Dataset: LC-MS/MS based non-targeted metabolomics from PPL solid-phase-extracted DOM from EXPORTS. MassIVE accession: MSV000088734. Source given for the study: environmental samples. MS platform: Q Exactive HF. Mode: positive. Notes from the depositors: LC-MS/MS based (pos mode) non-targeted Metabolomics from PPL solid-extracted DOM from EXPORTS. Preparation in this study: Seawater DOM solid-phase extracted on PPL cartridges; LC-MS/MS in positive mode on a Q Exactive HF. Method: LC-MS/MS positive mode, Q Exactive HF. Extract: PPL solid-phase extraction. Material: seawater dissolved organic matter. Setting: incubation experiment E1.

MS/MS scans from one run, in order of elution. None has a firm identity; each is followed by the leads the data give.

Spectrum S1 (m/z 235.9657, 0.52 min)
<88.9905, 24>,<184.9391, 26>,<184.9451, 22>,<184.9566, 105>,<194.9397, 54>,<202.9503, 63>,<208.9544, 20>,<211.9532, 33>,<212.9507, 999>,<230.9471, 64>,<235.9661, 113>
Likely inorganic or metal-containing ion. (p = 0.80)

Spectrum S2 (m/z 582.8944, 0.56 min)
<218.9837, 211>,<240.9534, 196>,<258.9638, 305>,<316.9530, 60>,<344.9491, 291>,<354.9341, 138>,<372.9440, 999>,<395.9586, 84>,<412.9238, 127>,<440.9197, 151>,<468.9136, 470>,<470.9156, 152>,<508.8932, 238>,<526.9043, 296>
Likely inorganic or metal-containing ion. (p = 0.80)

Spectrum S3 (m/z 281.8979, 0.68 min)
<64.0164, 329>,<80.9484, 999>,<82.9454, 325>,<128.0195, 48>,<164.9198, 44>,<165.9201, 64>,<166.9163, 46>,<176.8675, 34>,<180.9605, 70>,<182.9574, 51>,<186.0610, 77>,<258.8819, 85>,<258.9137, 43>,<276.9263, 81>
Likely inorganic or metal-containing ion. (p = 0.80)

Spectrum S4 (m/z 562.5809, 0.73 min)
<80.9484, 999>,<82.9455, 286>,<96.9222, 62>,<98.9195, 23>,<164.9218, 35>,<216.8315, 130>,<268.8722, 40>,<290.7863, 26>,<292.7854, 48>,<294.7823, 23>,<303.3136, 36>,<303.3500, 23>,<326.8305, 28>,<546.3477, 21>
Likely inorganic or metal-containing ion. (p = 0.80)

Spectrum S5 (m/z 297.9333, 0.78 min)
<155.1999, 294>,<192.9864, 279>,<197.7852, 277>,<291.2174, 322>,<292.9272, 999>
Likely inorganic or metal-containing ion. (p = 0.65)

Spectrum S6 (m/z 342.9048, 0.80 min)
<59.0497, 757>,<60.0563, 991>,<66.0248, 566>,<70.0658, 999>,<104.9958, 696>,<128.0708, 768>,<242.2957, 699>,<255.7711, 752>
Likely inorganic or metal-containing ion. A better scan would help confirm this. (p = 0.78)

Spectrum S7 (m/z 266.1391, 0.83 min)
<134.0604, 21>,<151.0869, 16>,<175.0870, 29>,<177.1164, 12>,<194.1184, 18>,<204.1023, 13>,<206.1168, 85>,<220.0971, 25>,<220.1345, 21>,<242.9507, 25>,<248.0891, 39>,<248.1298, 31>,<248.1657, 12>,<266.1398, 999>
The ion is C14H20NO4+. A better scan would help confirm this.

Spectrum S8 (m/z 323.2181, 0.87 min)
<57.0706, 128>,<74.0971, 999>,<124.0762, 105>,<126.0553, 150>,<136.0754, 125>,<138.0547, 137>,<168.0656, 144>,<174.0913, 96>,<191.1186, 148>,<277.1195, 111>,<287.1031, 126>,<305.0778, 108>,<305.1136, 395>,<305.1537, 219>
Small ions: 74.0971 C4H12N+. No formula scored well. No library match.

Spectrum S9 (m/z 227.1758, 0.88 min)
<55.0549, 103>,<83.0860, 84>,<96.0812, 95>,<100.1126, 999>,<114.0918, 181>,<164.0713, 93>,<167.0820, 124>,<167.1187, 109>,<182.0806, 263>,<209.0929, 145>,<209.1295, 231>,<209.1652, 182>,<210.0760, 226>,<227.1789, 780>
Ion formula probably C12H23N2O2+. (p = 0.88).
Assigned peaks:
  55.0549 C4H7+
  83.0860 C6H11+
  96.0812 C6H10N+
  100.1126 C6H14N+
  114.0918 C6H12NO+
  167.1187 C9H15N2O+
  209.1652 C12H21N2O+

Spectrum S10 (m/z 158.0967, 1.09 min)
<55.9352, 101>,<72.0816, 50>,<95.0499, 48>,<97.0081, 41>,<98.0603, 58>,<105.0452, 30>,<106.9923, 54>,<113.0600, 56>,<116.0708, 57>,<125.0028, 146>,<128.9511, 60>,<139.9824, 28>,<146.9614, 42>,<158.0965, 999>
No formula scored well. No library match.

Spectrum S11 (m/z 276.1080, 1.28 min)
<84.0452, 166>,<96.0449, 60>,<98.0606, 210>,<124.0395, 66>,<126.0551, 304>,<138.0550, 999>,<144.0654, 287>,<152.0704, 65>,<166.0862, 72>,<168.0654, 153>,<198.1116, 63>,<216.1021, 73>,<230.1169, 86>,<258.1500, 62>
[M+H-H2O]+ of C11H19NO8, probably N-Acetylmuramic Acid, CC(=O)NC1C(O)OC(CO)C(O)C1OC(C)C(=O)O. (p = 0.74).
Assigned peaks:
  84.0452 C4H6NO+
  96.0449 C5H6NO+
  98.0606 C5H8NO+
  124.0395 C6H6NO2+
  126.0551 C6H8NO2+
  138.0550 C7H8NO2+
  144.0654 C6H10NO3+
  152.0704 C8H10NO2+
  166.0862 C9H12NO2+
  168.0654 C8H10NO3+
Structure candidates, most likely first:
  N-Acetylmuramic Acid, CC(=O)NC1C(O)OC(CO)C(O)C1OC(C)C(=O)O as [M+H-H2O]+ (74%)
  CC(O)=NC1C2OCC(O2)C(O)C1OC(C)C(=O)O as [M+H]+ (13%)
  not listed (13%)

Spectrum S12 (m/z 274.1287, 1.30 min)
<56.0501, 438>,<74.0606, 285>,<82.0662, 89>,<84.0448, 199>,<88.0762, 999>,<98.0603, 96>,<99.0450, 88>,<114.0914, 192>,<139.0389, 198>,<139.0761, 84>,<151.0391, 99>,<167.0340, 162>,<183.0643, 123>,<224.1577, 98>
Ion formula probably C12H20NO6+. (p = 0.53).
Assigned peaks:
  56.0501 C3H6N+
  74.0606 C3H8NO+
  82.0662 C5H8N+
  84.0448 C4H6NO+
  88.0762 C4H10NO+
  98.0603 C5H8NO+
  99.0450 C5H7O2+
  114.0914 C6H12NO+
  139.0389 C7H7O3+
  139.0761 C8H11O2+

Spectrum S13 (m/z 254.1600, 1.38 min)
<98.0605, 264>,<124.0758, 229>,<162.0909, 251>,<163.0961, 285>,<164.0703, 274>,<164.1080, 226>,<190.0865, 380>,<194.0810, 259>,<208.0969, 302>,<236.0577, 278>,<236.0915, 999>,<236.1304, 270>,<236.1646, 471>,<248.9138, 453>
Ion formula probably C10H24NO6+. The call may need more than this one scan.

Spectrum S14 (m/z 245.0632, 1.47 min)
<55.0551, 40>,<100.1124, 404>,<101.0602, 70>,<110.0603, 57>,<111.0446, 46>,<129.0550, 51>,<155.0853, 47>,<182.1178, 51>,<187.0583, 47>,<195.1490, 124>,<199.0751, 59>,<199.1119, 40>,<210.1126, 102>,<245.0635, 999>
Small ions: 129.0550 C6H9O3+, 110.0603 C6H8NO+, 101.0602 C5H9O2+. No formula scored well. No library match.

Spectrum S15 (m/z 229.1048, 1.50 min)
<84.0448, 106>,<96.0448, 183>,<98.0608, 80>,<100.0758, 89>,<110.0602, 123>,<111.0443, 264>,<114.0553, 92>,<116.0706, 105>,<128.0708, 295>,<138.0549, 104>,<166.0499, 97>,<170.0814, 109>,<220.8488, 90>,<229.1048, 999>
Small ions: 170.0814 C8H12NO3+, 110.0602 C6H8NO+, 100.0758 C5H10NO+, 98.0608 C5H8NO+, 96.0448 C5H6NO+, 84.0448 C4H6NO+. No formula scored well. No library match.

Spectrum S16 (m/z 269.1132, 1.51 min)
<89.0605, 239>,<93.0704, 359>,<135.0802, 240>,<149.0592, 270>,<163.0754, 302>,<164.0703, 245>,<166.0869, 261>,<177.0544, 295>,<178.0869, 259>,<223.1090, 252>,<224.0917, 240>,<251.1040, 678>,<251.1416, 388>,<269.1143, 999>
Likely formula C12H16N2O5 ([M+H]+, ion C12H17N2O5+). (p = 0.71).
Assigned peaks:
  89.0605 C4H9O2+
  93.0704 C7H9+
  135.0802 C9H11O+
  149.0592 C9H9O2+
  163.0754 C10H11O2+
  164.0703 C9H10NO2+
  166.0869 C9H12NO2+
  177.0544 C10H9O3+
  178.0869 C10H12NO2+
  223.1090 C11H15N2O3+
  224.0917 C11H14NO4+
  251.1040 C12H15N2O4+
  269.1143 precursor
Structure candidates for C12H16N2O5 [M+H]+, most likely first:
  C=CCC1(CCCCC(=O)O)C(=O)NC(=O)NC1=O (26%)
  C=CCC1(C(C)CCC(=O)O)C(=O)NC(=O)NC1=O (11%)
  not listed (63%)

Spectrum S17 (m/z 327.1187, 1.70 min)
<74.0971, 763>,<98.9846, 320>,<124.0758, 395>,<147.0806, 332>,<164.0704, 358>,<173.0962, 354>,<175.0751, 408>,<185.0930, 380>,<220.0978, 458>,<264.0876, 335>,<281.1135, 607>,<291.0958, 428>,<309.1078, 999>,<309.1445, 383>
Likely formula C14H18N2O7 ([M+H]+, ion C14H19N2O7+). (p = 0.70).
Assigned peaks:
  74.0971 C4H12N+
  124.0758 C7H10NO+
  147.0806 C10H11O+
  164.0704 C9H10NO2+
  173.0962 C12H13O+
  175.0751 C11H11O2+
  185.0930 C8H13N2O3+
  220.0978 C12H14NO3+
  264.0876 C13H14NO5+
  281.1135 C13H17N2O5+
Structure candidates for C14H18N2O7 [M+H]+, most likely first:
  Humilixanthin, O=C(O)C1=CC(=CC=NC(CCCO)C(=O)O)CC(C(=O)O)N1 (27%)
  not listed (73%)

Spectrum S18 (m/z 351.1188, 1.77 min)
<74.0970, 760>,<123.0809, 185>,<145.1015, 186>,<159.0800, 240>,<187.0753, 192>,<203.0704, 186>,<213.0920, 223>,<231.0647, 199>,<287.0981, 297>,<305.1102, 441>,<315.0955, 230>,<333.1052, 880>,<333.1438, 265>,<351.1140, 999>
Small ions: 145.1015 C11H13+, 123.0809 C8H11O+, 74.0970 C4H12N+. No formula scored well. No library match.

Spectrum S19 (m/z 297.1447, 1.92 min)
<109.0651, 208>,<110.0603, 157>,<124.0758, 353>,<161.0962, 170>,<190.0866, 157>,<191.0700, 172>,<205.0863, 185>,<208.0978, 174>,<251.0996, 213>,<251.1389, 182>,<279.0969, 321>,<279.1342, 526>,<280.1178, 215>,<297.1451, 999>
Ion formula probably C14H21N2O5+. (p = 0.79).
Assigned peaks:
  109.0651 C7H9O+
  110.0603 C6H8NO+
  124.0758 C7H10NO+
  161.0962 C11H13O+
  190.0866 C11H12NO2+
  191.0700 C11H11O3+
  205.0863 C12H13O3+
  208.0978 C11H14NO3+
  251.1389 C13H19N2O3+
  279.1342 C14H19N2O4+
  297.1451 precursor

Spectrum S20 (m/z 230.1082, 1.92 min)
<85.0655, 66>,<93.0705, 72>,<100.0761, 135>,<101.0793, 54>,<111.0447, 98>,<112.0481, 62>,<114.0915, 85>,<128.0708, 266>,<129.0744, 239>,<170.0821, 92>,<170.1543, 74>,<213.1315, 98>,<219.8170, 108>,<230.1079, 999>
Small ions: 85.0655 C5H9O+. No formula scored well. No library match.

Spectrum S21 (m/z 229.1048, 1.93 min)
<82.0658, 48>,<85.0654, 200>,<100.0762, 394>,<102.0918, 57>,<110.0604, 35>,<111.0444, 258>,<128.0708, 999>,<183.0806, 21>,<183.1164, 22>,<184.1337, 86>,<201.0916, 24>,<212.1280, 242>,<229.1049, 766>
Small ions: 100.0762 C5H10NO+, 85.0654 C5H9O+. No formula scored well. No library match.

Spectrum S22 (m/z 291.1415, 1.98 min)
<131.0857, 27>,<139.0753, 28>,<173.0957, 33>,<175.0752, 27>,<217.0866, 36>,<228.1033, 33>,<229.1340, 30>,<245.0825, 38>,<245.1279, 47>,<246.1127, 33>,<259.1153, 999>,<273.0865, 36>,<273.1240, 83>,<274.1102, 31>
Neutral losses: CH4O to 259.1153. Ranked ion formulas (unconfirmed): C17H23O2S+ 0.39. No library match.

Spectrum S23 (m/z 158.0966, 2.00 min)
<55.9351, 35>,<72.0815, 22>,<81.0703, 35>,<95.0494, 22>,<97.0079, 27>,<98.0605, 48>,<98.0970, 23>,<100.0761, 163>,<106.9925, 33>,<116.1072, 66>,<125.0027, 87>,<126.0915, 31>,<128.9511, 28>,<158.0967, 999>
Ion formula probably C11H12N+. This ion alone may not settle the call.

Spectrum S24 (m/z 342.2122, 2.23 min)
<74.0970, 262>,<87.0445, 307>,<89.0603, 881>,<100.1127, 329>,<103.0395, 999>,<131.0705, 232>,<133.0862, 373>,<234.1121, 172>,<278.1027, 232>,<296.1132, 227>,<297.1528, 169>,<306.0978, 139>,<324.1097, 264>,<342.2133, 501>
Ion formula probably C14H32NO8+. (p = 0.85).
Assigned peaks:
  87.0445 C4H7O2+
  89.0603 C4H9O2+
  103.0395 C4H7O3+
  131.0705 C6H11O3+
  133.0862 C6H13O3+
  342.2133 precursor

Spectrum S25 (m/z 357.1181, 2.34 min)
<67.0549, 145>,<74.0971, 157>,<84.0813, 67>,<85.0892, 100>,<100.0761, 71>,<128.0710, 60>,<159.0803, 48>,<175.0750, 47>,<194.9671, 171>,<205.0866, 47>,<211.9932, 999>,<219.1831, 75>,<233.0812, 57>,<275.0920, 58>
Ion formula probably C16H21O9+. A better scan would help confirm this.

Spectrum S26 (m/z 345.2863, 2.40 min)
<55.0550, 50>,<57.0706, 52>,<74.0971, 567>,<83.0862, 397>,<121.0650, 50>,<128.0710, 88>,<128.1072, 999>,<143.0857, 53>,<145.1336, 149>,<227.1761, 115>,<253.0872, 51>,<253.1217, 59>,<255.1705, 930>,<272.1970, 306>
Small ions: 145.1336 C7H17N2O+, 143.0857 C11H11+, 128.1072 C7H14NO+, 128.0710 C6H10NO2+, 121.0650 C8H9O+, 83.0862 C6H11+, 74.0971 C4H12N+. Ranked ion formulas (unconfirmed): C17H37N4O3+ 0.23. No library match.

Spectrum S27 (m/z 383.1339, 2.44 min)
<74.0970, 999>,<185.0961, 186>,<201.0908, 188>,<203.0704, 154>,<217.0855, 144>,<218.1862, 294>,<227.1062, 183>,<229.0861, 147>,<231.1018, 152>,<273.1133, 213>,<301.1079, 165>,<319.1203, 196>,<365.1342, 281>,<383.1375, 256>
Likely formula C18H22O9 ([M+H]+, ion C18H23O9+).

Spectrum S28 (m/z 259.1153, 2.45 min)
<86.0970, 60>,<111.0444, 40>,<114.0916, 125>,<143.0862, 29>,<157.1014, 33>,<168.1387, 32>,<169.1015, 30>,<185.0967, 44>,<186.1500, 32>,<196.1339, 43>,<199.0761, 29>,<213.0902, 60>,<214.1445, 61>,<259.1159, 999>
Small ions: 169.1015 C13H13+, 157.1014 C12H13+, 143.0862 C11H11+, 114.0916 C6H12NO+, 86.0970 C5H12N+. No formula scored well. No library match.

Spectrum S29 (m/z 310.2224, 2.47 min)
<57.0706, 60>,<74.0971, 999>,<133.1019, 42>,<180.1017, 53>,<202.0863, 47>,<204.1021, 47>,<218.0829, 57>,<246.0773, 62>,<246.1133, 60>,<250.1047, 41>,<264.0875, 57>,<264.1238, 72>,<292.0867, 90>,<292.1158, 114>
Ion formula probably C14H32NO6+. (p = 0.53).
Assigned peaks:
  57.0706 C4H9+
  74.0971 C4H12N+
  133.1019 C10H13+
